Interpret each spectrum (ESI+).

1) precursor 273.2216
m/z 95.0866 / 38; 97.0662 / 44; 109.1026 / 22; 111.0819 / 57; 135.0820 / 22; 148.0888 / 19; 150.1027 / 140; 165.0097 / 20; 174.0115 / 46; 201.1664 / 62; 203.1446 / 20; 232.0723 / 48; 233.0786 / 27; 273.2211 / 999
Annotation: Best ion formula, uncertain: C19H29O+. A better scan would help confirm this. Retention 7.3 min.

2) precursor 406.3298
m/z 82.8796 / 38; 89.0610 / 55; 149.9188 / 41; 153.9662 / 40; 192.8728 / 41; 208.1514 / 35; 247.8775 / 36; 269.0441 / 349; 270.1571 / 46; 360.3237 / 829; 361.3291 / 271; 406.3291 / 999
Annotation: Best ion formula, uncertain: C23H45NNaO3+. A better scan would help confirm this. Estimated probability 0.83. Retention 7.3 min.
Candidates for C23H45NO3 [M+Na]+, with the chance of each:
- Serinolamide A, CCCCCCCCCCCCCC=CCCC(=O)N(C)C(CO)COC (20%)
- not listed (80%)
Assigned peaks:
- m/z 406.3291 precursor
- m/z 360.3237 C22H43NNaO+ (loss of CH2O2)

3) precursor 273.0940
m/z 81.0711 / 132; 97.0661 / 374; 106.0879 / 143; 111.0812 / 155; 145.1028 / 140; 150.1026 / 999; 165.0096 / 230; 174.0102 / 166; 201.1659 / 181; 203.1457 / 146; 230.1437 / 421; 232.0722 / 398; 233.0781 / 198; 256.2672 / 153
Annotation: Fragments with one fitting formula: 150.1026 C8H12N3+, 111.0812 C7H11O+. Retention 7.3 min.

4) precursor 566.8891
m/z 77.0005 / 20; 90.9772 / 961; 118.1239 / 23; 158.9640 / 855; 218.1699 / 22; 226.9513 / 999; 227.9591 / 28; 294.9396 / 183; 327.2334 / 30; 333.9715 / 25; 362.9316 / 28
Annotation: Likely inorganic or metal-containing ion. Estimated probability 0.80. Retention 7.7 min.

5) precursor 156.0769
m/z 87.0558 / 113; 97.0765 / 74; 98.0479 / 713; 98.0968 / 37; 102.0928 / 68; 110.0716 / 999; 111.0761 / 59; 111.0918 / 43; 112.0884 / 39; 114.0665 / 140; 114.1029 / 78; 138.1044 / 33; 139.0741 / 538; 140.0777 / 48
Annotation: Ion C6H10N3O2+, likely [M+H]+ of C6H9N3O2; structure open. Estimated probability 0.80. Retention 7.2 min.
Assigned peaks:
- m/z 139.0741 C6H9N3O+•
- m/z 114.0665 C4H8N3O+ (loss of C2H2O)
- m/z 110.0716 C5H8N3+ (loss of CH2O2)
- m/z 97.0765 C5H9N2+ (loss of CHNO2)
- m/z 87.0558 C3H7N2O+ (loss of C3H3NO)

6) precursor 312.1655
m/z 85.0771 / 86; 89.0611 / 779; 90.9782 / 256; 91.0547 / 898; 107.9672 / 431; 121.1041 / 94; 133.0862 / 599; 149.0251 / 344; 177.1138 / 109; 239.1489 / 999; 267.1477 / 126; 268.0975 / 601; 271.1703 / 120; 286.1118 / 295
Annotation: Fragments with one fitting formula: 133.0862 C6H13O3+, 91.0547 C7H7+. Possible markers: 133.0862 (polyethylene glycol unit), 91.0547 (benzyl or tropylium). Retention 7.2 min.

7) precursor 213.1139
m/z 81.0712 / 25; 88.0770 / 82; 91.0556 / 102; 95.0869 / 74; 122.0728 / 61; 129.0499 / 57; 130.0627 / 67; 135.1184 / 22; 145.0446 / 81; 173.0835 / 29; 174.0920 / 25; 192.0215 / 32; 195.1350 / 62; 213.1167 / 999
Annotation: Precursor loses C5H8O4 to 81.0712. Retention 7.2 min.

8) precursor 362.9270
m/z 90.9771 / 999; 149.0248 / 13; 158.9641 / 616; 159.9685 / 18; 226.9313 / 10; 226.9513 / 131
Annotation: Reads as salt cluster ion (C5H5O10Na6+). Estimated probability 0.94. Retention 7.7 min.

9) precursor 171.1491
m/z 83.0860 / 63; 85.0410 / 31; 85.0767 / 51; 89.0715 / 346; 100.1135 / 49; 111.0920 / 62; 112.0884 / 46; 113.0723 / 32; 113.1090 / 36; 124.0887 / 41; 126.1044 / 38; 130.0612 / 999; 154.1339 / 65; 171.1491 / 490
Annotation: Best ion formula, uncertain: C9H19N2O+. Some main peaks are unassigned, so the spectrum may be mixed. Retention 7.3 min.

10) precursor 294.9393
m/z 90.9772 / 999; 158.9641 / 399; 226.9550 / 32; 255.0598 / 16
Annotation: Likely inorganic or metal-containing ion. Estimated probability 0.80. Retention 7.5 min.

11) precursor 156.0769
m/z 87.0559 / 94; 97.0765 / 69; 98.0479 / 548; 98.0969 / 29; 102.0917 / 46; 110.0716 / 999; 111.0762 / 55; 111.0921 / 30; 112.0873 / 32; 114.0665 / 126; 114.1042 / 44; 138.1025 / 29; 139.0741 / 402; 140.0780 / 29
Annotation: Tentatively histidine, NC(Cc1c[nH]cn1)C(=O)O or a related isomer (C6H9N3O2, [M+H]+). Estimated probability 0.52. Retention 7.7 min.
Candidates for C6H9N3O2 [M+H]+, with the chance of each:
- histidine, NC(Cc1c[nH]cn1)C(=O)O (38%)
- not listed (62%)
Assigned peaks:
- m/z 139.0741 C6H9N3O+•
- m/z 114.0665 C4H8N3O+ (loss of C2H2O)
- m/z 110.0716 C5H8N3+ (loss of CH2O2)
- m/z 97.0765 C5H9N2+ (loss of CHNO2)
- m/z 87.0559 C3H7N2O+ (loss of C3H3NO)

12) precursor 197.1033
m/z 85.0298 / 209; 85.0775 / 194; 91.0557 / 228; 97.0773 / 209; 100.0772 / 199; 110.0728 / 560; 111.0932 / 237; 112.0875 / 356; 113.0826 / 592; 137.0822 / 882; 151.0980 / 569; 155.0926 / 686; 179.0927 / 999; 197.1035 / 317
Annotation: Ion C8H13N4O2+, likely [M+H]+ of C8H12N4O2; structure open. Estimated probability 0.87. Retention 7.7 min.
Assigned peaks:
- m/z 197.1035 precursor
- m/z 179.0927 C8H11N4O+ (loss of H2O)
- m/z 155.0926 C6H11N4O+ (loss of C2H2O)
- m/z 151.0980 C7H11N4+ (loss of CH2O2)
- m/z 137.0822 C6H9N4+ (loss of C2H4O2)
- m/z 113.0826 C4H9N4+ (loss of C4H4O2)
- m/z 112.0875 C5H10N3+ (loss of C3H3NO2)
- m/z 97.0773 C5H9N2+

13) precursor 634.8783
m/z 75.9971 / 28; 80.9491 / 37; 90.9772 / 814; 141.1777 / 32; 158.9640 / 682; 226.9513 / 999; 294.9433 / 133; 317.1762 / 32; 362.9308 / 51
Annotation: Likely inorganic or metal-containing ion. Estimated probability 0.80. Retention 7.7 min.

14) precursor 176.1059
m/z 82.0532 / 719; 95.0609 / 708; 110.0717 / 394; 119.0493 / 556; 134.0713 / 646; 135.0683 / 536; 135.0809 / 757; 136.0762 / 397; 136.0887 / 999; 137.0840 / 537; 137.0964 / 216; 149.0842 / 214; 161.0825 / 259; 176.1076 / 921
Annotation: Fragments with one fitting formula: 161.0825 C8H9N4+, 137.0964 C9H13O+, 136.0762 C8H10NO+, 135.0809 C9H11O+, 134.0713 C7H8N3+, 110.0717 C5H8N3+. Possible markers: 136.0762 (tyrosine immonium), 110.0717 (histidine immonium). Retention 7.5 min.

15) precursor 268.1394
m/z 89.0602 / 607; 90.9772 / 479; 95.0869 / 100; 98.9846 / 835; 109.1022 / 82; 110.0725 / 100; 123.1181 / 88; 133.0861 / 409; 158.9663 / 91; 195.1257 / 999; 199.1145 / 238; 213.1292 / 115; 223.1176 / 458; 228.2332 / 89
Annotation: Best ion formula, uncertain: C10H22NO7+. The call may need more than this one scan. Some main peaks are unassigned, so the spectrum may be mixed. Retention 7.2 min.

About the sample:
Mass spectrometer: Q Exactive
Study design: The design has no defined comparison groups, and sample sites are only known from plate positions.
Sample metadata: method: Q Exactive, data-dependent MS/MS; run type: blank
Dataset: Wide MS Course Human Habitat Group 1
Repository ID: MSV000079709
